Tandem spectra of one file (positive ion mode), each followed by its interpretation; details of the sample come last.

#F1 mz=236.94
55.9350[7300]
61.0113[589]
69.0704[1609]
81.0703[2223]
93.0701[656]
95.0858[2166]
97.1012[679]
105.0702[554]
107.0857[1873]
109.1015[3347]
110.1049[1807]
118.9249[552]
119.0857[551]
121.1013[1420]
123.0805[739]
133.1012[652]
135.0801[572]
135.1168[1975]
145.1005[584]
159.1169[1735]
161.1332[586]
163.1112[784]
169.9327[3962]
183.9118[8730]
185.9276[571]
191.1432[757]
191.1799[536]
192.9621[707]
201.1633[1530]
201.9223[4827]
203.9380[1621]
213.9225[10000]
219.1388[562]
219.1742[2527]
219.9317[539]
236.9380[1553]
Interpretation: Reads as iron adduct ion (FeC9H6O2Cl+). This scan alone may not settle the call. Confidence 0.78. Retention time: 3.1 min.

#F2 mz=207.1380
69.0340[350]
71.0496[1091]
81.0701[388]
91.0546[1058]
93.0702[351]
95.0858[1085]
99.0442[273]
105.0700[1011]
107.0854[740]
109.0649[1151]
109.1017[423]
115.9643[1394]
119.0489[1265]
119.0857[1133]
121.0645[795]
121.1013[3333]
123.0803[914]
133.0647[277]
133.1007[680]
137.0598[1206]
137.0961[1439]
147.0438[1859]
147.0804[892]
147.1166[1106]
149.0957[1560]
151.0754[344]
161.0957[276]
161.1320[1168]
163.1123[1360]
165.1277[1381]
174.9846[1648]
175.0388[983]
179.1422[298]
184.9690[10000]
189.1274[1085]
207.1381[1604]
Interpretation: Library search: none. Formula: undetermined. Fragments with one fitting formula: 165.1277 C11H17O+, 163.1123 C11H15O+, 147.1166 C11H15+, 137.0961 C9H13O+, 123.0803 C8H11O+, 121.0645 C8H9O+, 119.0857 C9H11+, 119.0489 C8H7O+, 109.0649 C7H9O+, 107.0854 C8H11+, 105.0700 C8H9+, 95.0858 C7H11+, 91.0546 C7H7+, 71.0496 C4H7O+. Retention time: 3.0 min.

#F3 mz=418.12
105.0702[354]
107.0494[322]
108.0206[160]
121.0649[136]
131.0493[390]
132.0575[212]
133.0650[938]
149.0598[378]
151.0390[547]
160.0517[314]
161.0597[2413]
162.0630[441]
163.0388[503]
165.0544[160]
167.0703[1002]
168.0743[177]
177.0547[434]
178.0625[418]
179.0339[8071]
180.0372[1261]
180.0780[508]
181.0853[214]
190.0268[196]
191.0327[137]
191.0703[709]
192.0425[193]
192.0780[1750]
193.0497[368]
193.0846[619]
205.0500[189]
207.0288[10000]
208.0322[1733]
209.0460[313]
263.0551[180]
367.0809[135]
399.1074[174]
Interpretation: Tentative composition C21H21O9+. What was isolated is the M+1 isotope of that ion. Confidence 0.61. Retention time: 2.9 min.

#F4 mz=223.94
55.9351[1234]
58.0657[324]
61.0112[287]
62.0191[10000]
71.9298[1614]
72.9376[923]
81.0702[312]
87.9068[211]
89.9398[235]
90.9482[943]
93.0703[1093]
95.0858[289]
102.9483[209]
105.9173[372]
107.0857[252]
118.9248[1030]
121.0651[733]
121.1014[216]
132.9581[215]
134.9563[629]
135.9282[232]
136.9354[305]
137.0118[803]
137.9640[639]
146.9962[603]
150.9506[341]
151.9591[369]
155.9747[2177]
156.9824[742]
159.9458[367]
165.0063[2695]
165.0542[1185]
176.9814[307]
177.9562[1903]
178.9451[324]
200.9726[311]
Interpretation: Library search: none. Formula: undetermined. Retention time: 3.1 min.

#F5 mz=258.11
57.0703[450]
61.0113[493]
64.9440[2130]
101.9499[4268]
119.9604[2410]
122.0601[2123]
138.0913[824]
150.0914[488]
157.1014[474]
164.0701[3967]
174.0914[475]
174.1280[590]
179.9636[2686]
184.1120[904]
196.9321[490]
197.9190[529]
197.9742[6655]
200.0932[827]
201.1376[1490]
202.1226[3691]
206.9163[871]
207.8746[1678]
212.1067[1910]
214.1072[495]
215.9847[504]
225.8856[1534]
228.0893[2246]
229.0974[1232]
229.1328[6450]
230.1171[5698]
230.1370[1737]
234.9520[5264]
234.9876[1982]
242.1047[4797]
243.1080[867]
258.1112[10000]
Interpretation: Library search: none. Formula: undetermined. Fragments with one fitting formula: 174.1280 C12H16N+, 157.1014 C12H13+, 150.0914 C9H12NO+, 138.0913 C8H12NO+, 122.0601 C7H8NO+, 57.0703 C4H9+. Retention time: 3.0 min.

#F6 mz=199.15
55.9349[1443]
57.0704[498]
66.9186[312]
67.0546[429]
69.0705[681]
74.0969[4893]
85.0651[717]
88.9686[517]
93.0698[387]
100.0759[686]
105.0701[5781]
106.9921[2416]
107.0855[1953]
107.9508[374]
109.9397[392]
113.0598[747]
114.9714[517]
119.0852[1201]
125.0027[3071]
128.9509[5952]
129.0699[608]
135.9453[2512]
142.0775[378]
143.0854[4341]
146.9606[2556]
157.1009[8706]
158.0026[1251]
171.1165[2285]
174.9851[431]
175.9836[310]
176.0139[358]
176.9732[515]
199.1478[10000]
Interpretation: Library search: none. Formula: undetermined. Fragments with one fitting formula: 143.0854 C11H11+, 129.0699 C10H9+, 107.0855 C8H11+, 105.0701 C8H9+. Retention time: 3.1 min.

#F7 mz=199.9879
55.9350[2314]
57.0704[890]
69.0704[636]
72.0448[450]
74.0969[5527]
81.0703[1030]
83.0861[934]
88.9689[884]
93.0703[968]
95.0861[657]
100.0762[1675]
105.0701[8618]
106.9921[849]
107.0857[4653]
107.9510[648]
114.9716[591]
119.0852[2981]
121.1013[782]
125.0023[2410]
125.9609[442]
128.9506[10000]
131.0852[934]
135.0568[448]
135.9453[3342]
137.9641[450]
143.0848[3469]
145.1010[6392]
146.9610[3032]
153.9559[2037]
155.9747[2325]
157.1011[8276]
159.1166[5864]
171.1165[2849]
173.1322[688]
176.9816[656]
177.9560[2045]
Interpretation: Reads as iron adduct ion (FeC5H8N2O3+). This scan alone may not settle the call. Confidence 0.94. Retention time: 3.0 min.

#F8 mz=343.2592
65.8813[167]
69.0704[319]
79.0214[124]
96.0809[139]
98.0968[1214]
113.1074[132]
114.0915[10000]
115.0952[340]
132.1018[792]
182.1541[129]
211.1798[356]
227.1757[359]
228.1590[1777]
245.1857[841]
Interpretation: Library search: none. Formula: undetermined. Fragments with one fitting formula: 132.1018 C6H14NO2+, 114.0915 C6H12NO+, 98.0968 C6H12N+. Retention time: 3.0 min.

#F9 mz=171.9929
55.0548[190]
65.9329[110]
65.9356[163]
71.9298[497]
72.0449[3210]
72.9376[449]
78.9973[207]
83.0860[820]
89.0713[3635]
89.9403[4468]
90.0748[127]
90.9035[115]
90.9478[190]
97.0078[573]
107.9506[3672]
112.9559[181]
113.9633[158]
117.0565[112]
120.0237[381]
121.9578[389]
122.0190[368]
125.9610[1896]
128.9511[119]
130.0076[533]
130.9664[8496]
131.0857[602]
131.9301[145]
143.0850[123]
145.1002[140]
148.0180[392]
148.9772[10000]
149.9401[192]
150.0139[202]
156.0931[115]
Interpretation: Likely inorganic or metal-containing ion. Confidence 0.80. Retention time: 3.1 min.

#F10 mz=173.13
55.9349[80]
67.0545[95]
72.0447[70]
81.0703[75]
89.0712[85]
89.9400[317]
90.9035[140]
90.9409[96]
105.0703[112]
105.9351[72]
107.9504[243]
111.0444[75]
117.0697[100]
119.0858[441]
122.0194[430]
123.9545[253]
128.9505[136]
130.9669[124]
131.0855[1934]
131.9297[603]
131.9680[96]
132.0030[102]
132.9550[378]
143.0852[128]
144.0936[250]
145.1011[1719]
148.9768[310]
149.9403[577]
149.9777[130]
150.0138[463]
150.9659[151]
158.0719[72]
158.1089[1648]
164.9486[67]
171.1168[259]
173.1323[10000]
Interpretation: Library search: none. Formula: undetermined. Retention time: 3.1 min.

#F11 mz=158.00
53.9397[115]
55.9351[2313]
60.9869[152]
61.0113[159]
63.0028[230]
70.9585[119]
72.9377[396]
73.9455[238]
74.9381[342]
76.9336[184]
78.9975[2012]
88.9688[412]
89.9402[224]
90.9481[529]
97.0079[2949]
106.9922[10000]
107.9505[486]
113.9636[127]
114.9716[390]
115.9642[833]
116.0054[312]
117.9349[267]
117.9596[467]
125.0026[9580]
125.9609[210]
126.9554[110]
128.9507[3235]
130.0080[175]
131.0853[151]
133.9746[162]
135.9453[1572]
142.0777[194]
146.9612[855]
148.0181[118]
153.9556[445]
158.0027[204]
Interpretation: Likely inorganic or metal-containing ion. Confidence 0.80. Retention time: 3.1 min.

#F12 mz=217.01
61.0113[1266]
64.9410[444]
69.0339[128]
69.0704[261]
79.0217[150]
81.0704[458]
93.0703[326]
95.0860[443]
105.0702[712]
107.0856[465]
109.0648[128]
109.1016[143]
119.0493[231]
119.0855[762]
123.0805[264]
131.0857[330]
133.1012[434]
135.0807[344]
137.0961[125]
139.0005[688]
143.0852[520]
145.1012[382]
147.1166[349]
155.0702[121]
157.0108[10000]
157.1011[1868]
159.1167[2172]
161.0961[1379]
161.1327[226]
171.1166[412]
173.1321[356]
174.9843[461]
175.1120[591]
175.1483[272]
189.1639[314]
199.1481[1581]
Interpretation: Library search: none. Formula: undetermined. Retention time: 3.1 min.

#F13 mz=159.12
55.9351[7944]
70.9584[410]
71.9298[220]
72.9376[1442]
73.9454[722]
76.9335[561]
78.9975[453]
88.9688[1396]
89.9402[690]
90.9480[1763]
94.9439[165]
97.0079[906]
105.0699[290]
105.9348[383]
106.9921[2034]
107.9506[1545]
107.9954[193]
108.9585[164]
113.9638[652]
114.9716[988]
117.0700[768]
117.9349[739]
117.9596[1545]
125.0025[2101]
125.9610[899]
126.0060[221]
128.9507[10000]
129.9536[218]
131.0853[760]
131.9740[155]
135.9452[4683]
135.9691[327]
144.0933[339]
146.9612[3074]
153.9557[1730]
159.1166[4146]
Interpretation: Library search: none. Formula: undetermined. Retention time: 3.1 min.

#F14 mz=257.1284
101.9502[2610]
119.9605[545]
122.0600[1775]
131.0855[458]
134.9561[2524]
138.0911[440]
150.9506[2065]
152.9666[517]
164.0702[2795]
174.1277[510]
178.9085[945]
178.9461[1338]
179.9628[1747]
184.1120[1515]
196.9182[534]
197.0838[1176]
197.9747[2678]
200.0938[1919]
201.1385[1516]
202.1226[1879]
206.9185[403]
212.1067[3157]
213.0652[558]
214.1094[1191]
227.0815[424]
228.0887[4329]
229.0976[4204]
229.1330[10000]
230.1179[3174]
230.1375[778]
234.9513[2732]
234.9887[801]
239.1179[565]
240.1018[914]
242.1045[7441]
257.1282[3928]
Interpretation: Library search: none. Formula: undetermined. Fragments with one fitting formula: 174.1277 C12H16N+, 122.0600 C7H8NO+. Retention time: 3.0 min.

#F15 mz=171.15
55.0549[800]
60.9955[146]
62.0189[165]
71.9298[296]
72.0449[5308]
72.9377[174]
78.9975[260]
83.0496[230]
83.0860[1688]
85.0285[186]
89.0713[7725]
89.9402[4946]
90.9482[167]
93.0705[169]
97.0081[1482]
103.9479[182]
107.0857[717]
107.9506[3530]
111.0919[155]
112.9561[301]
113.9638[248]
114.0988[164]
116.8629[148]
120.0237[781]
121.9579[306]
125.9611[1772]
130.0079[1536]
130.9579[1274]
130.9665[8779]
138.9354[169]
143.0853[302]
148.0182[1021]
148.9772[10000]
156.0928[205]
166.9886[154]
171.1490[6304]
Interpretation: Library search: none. Formula: undetermined. Fragments with one fitting formula: 89.0713 C3H9N2O+, 83.0860 C6H11+, 72.0449 C3H6NO+. Retention time: 3.0 min.

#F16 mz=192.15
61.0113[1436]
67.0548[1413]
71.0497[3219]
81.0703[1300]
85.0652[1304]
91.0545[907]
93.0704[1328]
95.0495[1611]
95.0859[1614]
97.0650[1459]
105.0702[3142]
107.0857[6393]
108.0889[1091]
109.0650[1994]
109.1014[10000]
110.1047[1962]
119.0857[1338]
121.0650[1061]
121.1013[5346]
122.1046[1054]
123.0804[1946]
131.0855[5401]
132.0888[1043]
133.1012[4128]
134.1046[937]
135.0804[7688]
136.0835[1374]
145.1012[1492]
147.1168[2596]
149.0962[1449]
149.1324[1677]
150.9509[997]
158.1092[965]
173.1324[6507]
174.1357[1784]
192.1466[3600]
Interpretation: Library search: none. Formula: undetermined. Fragments with one fitting formula: 149.1324 C11H17+, 149.0962 C10H13O+, 147.1168 C11H15+, 145.1012 C11H13+, 135.0804 C9H11O+, 131.0855 C10H11+, 123.0804 C8H11O+, 121.0650 C8H9O+, 119.0857 C9H11+, 109.1014 C8H13+, 107.0857 C8H11+, 105.0702 C8H9+, 95.0859 C7H11+, 93.0704 C7H9+, 91.0545 C7H7+, 81.0703 C6H9+, 67.0548 C5H7+. Retention time: 3.0 min.

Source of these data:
Organism or sample type: Euphorbiaceae
Acquired on: Q-Exactive Plus
Preparation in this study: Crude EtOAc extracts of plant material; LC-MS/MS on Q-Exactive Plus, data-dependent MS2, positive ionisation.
Setting: New Caledonia
Extract: ethyl acetate
Material: plant crude extract
Method: Q-Exactive Plus, ddMS2, positive mode
Study: New Caledonian Euphorbiaceae part2
